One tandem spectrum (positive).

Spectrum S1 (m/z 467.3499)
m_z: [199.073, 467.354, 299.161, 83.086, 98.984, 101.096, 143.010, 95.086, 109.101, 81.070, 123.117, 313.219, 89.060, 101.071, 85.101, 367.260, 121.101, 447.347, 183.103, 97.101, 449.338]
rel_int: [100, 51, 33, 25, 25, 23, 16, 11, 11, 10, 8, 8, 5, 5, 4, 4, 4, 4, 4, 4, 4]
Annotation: Tentative formulas, best first: C24H52O6P+, score 0.75; C29H48NaO3+, score 0.24. Top candidate: [M+H]+ of C24H51O6P. Assuming C24H52O6P+: fragments: 367.260 C18H40O5P+, 299.161 C12H28O6P+, 199.073 C6H16O5P+, 143.010 C2H8O5P+, 123.117 C9H15+, 121.101 C9H13+, 109.101 C8H13+, 101.096 C6H13O+, 98.984 H4O4P+, 95.086 C7H11+, 85.101 C6H13+, 83.086 C6H11+, 81.070 C6H9+. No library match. Retention 6.0 min.

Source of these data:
Sample origin: Amycolatopsis
Acquired on: Q-Exactive
Preparation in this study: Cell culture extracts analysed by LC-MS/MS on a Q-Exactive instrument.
Study design: Non-targeted MS/MS profiling of extracts from Amycolatopsis cell cultures, with blank runs included.
Material: cell culture extract
Method: Q-Exactive LC-MS/MS
Study: Amycolatopsis Extracts
Tags: Amycolatopsis, LC-MS/MS, extracts
